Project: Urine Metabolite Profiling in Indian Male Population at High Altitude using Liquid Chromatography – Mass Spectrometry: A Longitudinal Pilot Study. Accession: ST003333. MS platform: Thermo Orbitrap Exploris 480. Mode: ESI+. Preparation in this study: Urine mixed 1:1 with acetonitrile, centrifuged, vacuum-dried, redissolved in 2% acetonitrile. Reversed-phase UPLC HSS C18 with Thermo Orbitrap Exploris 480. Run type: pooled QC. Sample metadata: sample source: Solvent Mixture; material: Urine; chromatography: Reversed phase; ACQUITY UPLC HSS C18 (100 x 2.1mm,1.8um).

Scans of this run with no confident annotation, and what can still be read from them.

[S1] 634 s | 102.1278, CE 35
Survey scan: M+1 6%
58.0651: 1 "C3H8N+ (C3H8 lost)"
74.0965: 3 "C4H12N+ (C2H4 lost)"
102.1278: 100 "C6H16N+ (precursor)"
Annotation: C6H16N+; most likely C6H15N as [M+H]+. No structure assigned.
Possible structures for C6H15N [M+H]+ (probability): Triethylamine, CCN(CC)CC (0.49) | none of these (0.51)

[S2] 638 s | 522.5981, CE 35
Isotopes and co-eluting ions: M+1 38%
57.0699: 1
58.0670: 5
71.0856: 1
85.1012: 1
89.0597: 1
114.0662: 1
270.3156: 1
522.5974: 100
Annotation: The ion is C36H76N+.

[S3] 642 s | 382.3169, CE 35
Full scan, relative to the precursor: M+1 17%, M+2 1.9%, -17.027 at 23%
57.0699: 20 "C4H9+"
69.0700: 4 "C5H9+"
71.0856: 44 "C5H11+"
85.1012: 26 "C6H13+"
89.0598: 100 "C4H9O2+"
90.0632: 5
133.0861: 45 "C6H13O3+"
177.1122: 6 "C8H17O4+"
239.1492: 8 "C10H23O6+"
Annotation: Tentatively 3,6,9,12,15-Pentaoxatetracosan-1-ol, CCCCCCCCCOCCOCCOCCOCCOCCO or a related isomer (C19H40O6, [M+NH4]+).
Possible structures for C19H40O6 [M+NH4]+ (probability): 3,6,9,12,15-Pentaoxatetracosan-1-ol, CCCCCCCCCOCCOCCOCCOCCOCCO (0.37) | CCC(C)CCCCCOCCOCCOCCOCCOCCO (0.07) | CCCCCCC(C)COCCOCCOCCOCCOCCO (0.07) | CCCC(C)CCCCOCCOCCOCCOCCOCCO (0.05) | CCCCCC(C)CCOCCOCCOCCOCCOCCO (0.05) | none of these (0.39)

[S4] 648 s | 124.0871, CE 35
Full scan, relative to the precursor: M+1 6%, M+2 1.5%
42.0339: 14 "C2H4N+ (C4H6N2 lost)"
83.0604: 2 "C4H7N2+ (C2H3N lost)"
84.0445: 1
124.0870: 100 "C6H10N3+ (precursor)"
Annotation: C6H10N3+; most likely C6H9N3 as [M+H]+. No structure assigned.
Possible structures for C6H9N3 [M+H]+ (probability): 2,4,6-trimethyl-1,3,5-triazine, Cc1nc(C)nc(C)n1 (0.31) | none of these (0.69)

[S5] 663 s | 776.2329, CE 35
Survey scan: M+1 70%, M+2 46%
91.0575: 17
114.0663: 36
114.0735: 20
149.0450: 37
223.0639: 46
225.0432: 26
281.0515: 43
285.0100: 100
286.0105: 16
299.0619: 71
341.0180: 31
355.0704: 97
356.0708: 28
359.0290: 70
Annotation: Fragments with one fitting formula: 149.0450 C5H9O5+, 114.0663 C4H8N3O+. No formula scored well. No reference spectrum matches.

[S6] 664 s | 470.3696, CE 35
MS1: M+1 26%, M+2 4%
57.0699: 20 "C4H9+"
71.0856: 36 "C5H11+"
73.0649: 6 "C4H9O+"
85.1012: 30 "C6H13+"
87.0442: 4 "C4H7O2+"
89.0598: 100 "C4H9O2+"
133.0860: 42 "C6H13O3+"
177.1122: 6 "C8H17O4+"
Annotation: Tentatively CCCCCCCCCOCCOCCOCCOCCOCCOCCOCCO or a related isomer (C23H48O8, [M+NH4]+). Class: Organooxygen compounds.
Possible structures for C23H48O8 [M+NH4]+ (probability): CCCCCCCCCOCCOCCOCCOCCOCCOCCOCCO (0.41) | CCC(C)CCCCCOCCOCCOCCOCCOCCOCCOCCO (in silico) (0.03) | CC(C)CCCCCCOCCOCCOCCOCCOCCOCCOCCO (in silico) (0.03) | none of these (0.53)

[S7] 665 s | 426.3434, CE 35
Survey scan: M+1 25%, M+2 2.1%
57.0699: 19 "C4H9+"
71.0856: 42 "C5H11+"
85.1012: 25 "C6H13+"
89.0598: 100 "C4H9O2+"
90.0633: 5
130.0866: 4
133.0860: 41 "C6H13O3+"
177.1123: 8 "C8H17O4+"
Annotation: Tentatively CCCCCCCCCOCCOCCOCCOCCOCCOCCO or a related isomer (C21H44O7, [M+NH4]+).
Possible structures for C21H44O7 [M+NH4]+ (probability): CCCCCCCCCOCCOCCOCCOCCOCCOCCO (0.37) | CC(C)CCCCCCOCCOCCOCCOCCOCCOCCO (in silico) (0.04) | none of these (0.59)

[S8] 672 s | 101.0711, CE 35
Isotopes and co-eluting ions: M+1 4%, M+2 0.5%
59.0604: 100 "C2H7N2+ (C2H2O lost)"
60.0444: 12 "C2H6NO+ (C2H3N lost)"
74.0965: 10
101.0710: 31 "C4H9N2O+ (precursor)"
Annotation: C4H9N2O+; most likely C4H8N2O as [M+H]+. No structure assigned. Class: Carboxylic acids and derivatives.
Possible structures for C4H8N2O [M+H]+ (probability): N-(1-aminoethylidene)acetamide, CC(=O)N=C(C)N (0.20) | N-(methyliminomethyl)acetamide, CN=CNC(C)=O (0.05) | none of these (0.75)

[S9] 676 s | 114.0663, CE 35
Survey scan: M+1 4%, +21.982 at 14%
44.0495: 11 "C2H6N+ (C2H2N2O lost)"
86.0713: 6 "C3H8N3+ (CO lost)"
114.0662: 100 "C4H8N3O+ (precursor)"
Annotation: The ion is C4H8N3O+. Possibly formed in the source.

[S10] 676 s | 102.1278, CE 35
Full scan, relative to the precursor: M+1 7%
58.0654: 1 "C3H8N+ (C3H8 lost)"
74.0965: 2 "C4H12N+ (C2H4 lost)"
102.1278: 100 "C6H16N+ (precursor)"
Annotation: C6H16N+; most likely C6H15N as [M+H]+. No structure assigned.
Possible structures for C6H15N [M+H]+ (probability): Triethylamine, CCN(CC)CC (0.49) | none of these (0.51)

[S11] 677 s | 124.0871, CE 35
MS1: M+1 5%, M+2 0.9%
42.0339: 8 "C2H4N+ (C4H6N2 lost)"
83.0604: 2 "C4H7N2+ (C2H3N lost)"
124.0870: 100 "C6H10N3+ (precursor)"
Annotation: C6H10N3+; most likely C6H9N3 as [M+H]+. No structure assigned.
Possible structures for C6H9N3 [M+H]+ (probability): 2,4,6-trimethyl-1,3,5-triazine, Cc1nc(C)nc(C)n1 (0.31) | none of these (0.69)

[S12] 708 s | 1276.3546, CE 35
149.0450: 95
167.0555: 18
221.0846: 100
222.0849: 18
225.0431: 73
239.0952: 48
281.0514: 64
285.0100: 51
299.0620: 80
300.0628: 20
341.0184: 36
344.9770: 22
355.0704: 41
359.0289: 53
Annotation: Fragments with one fitting formula: 149.0450 C5H9O5+. No formula scored well. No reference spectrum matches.

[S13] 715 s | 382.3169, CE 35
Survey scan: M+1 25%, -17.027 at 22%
57.0700: 20 "C4H9+"
69.0700: 4 "C5H9+"
71.0856: 42 "C5H11+"
85.1012: 28 "C6H13+"
89.0598: 100 "C4H9O2+"
90.0632: 4
130.0863: 5
133.0860: 39 "C6H13O3+"
177.1122: 7 "C8H17O4+"
239.1492: 7 "C10H23O6+"
Annotation: Tentatively 3,6,9,12,15-Pentaoxatetracosan-1-ol, CCCCCCCCCOCCOCCOCCOCCOCCO or a related isomer (C19H40O6, [M+NH4]+).
Possible structures for C19H40O6 [M+NH4]+ (probability): 3,6,9,12,15-Pentaoxatetracosan-1-ol, CCCCCCCCCOCCOCCOCCOCCOCCO (0.37) | CCC(C)CCCCCOCCOCCOCCOCCOCCO (0.07) | CCCCCCC(C)COCCOCCOCCOCCOCCO (0.07) | CCCC(C)CCCCOCCOCCOCCOCCOCCO (0.05) | CCCCCC(C)CCOCCOCCOCCOCCOCCO (0.05) | none of these (0.39)

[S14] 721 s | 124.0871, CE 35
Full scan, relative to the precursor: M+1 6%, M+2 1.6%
42.0339: 4 "C2H4N+ (C4H6N2 lost)"
83.0605: 2 "C4H7N2+ (C2H3N lost)"
124.0870: 100 "C6H10N3+ (precursor)"
Annotation: The ion is C6H10N3+.

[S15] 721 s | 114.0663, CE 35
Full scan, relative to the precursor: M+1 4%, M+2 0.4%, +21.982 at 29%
44.0495: 12 "C2H6N+ (C2H2N2O lost)"
86.0714: 6 "C3H8N3+ (CO lost)"
114.0663: 100 "C4H8N3O+ (precursor)"
Annotation: [M+H]+ of C4H7N3O, probably Creatinine, CN1CC(=O)NC1=N.
Possible structures for C4H7N3O [M+H]+ (probability): Creatinine, CN1CC(=O)NC1=N (0.85) | none of these (0.15)

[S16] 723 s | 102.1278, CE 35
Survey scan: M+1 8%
58.0651: 1 "C3H8N+ (C3H8 lost)"
74.0964: 2 "C4H12N+ (C2H4 lost)"
102.1278: 100 "C6H16N+ (precursor)"
Annotation: C6H16N+; most likely C6H15N as [M+H]+. No structure assigned. Class: Organonitrogen compounds.
Possible structures for C6H15N [M+H]+ (probability): Triethylamine, CCN(CC)CC (0.49) | none of these (0.51)

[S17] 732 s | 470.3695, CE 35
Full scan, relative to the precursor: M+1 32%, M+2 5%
57.0699: 20 "C4H9+"
71.0856: 44 "C5H11+"
73.0648: 6 "C4H9O+"
85.1012: 26 "C6H13+"
89.0598: 100 "C4H9O2+"
130.0863: 5
133.0860: 41 "C6H13O3+"
177.1124: 10 "C8H17O4+"
Annotation: Tentatively CCCCCCCCCOCCOCCOCCOCCOCCOCCOCCO or a related isomer (C23H48O8, [M+NH4]+).
Possible structures for C23H48O8 [M+NH4]+ (probability): CCCCCCCCCOCCOCCOCCOCCOCCOCCOCCO (0.41) | CCC(C)CCCCCOCCOCCOCCOCCOCCOCCOCCO (in silico) (0.03) | CC(C)CCCCCCOCCOCCOCCOCCOCCOCCOCCO (in silico) (0.03) | none of these (0.53)

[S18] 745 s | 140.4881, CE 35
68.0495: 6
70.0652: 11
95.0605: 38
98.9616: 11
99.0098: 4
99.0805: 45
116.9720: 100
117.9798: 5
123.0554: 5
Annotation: No formula scored well. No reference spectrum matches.

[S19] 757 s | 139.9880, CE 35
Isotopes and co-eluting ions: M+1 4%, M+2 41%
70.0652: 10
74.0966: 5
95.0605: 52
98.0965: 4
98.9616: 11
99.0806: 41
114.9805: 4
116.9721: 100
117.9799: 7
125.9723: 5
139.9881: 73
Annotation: No formula scored well. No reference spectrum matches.

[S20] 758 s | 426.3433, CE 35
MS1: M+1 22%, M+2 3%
57.0699: 17 "C4H9+"
71.0856: 39 "C5H11+"
85.1012: 27 "C6H13+"
89.0598: 100 "C4H9O2+"
130.0863: 5
133.0860: 41 "C6H13O3+"
177.1123: 8 "C8H17O4+"
224.0295: 4
Annotation: Tentatively CCCCCCCCCOCCOCCOCCOCCOCCOCCO or a related isomer (C21H44O7, [M+NH4]+). Class: Organooxygen compounds.
Possible structures for C21H44O7 [M+NH4]+ (probability): CCCCCCCCCOCCOCCOCCOCCOCCOCCO (0.37) | CC(C)CCCCCCOCCOCCOCCOCCOCCOCCO (in silico) (0.04) | none of these (0.59)

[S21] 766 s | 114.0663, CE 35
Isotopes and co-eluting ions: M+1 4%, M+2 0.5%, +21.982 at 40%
44.0495: 11 "C2H6N+ (C2H2N2O lost)"
86.0713: 7 "C3H8N3+ (CO lost)"
114.0662: 100 "C4H8N3O+ (precursor)"
Annotation: [M+H]+ of C4H7N3O, probably Creatinine, CN1CC(=O)NC1=N.
Possible structures for C4H7N3O [M+H]+ (probability): Creatinine, CN1CC(=O)NC1=N (0.84) | none of these (0.16)

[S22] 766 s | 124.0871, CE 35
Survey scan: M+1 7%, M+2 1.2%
42.0339: 5 "C2H4N+ (C4H6N2 lost)"
83.0605: 2 "C4H7N2+ (C2H3N lost)"
124.0870: 100 "C6H10N3+ (precursor)"
Annotation: The ion is C6H10N3+.

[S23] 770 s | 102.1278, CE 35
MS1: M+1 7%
58.0651: 1 "C3H8N+ (C3H8 lost)"
59.0604: 1
60.0637: 1
74.0965: 2 "C4H12N+ (C2H4 lost)"
102.1278: 100 "C6H16N+ (precursor)"
Annotation: C6H16N+; most likely C6H15N as [M+H]+. No structure assigned.
Possible structures for C6H15N [M+H]+ (probability): Triethylamine, CCN(CC)CC (0.44) | hexylamine, CCCCCCN (0.14) | none of these (0.42)

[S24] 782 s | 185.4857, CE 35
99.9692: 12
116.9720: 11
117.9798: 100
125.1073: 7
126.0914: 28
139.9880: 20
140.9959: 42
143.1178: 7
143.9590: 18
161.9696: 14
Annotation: No formula scored well. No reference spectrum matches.

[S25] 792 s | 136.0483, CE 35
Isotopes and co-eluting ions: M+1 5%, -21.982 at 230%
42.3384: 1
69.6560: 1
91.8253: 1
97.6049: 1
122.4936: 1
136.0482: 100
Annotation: The ion is C4H7N3NaO+. This ion alone may not settle the call.

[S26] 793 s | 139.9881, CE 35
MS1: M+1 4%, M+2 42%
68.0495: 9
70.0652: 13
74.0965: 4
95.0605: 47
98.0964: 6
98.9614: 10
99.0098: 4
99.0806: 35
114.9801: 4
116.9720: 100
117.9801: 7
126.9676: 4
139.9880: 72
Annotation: Likely inorganic or metal-containing ion. A better scan would help confirm this.

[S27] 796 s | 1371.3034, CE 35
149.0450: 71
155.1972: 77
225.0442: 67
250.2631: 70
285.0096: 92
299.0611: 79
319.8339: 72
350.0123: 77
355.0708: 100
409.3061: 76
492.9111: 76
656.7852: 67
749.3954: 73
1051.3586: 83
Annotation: Likely siloxane background ion. A better scan would help confirm this.

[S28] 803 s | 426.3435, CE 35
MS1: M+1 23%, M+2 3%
57.0699: 16 "C4H9+"
71.0856: 40 "C5H11+"
73.0649: 6 "C4H9O+"
85.1012: 22 "C6H13+"
89.0598: 100 "C4H9O2+"
133.0861: 39 "C6H13O3+"
177.1127: 7 "C8H17O4+"
Annotation: Tentatively CCCCCCCCCOCCOCCOCCOCCOCCOCCO or a related isomer (C21H44O7, [M+NH4]+).
Possible structures for C21H44O7 [M+NH4]+ (probability): CCCCCCCCCOCCOCCOCCOCCOCCOCCO (0.37) | CC(C)CCCCCCOCCOCCOCCOCCOCCOCCO (in silico) (0.04) | none of these (0.59)

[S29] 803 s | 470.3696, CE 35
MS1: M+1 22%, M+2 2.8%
57.0699: 17 "C4H9+"
69.0700: 5 "C5H9+"
71.0856: 40 "C5H11+"
73.0649: 5 "C4H9O+"
85.1013: 27 "C6H13+"
87.0442: 5 "C4H7O2+"
89.0598: 100 "C4H9O2+"
133.0860: 43 "C6H13O3+"
177.1125: 9 "C8H17O4+"
Annotation: Tentatively CCCCCCCCCOCCOCCOCCOCCOCCOCCOCCO or a related isomer (C23H48O8, [M+NH4]+).
Possible structures for C23H48O8 [M+NH4]+ (probability): CCCCCCCCCOCCOCCOCCOCCOCCOCCOCCO (0.41) | CCC(C)CCCCCOCCOCCOCCOCCOCCOCCOCCO (in silico) (0.03) | CC(C)CCCCCCOCCOCCOCCOCCOCCOCCOCCO (in silico) (0.03) | none of these (0.53)
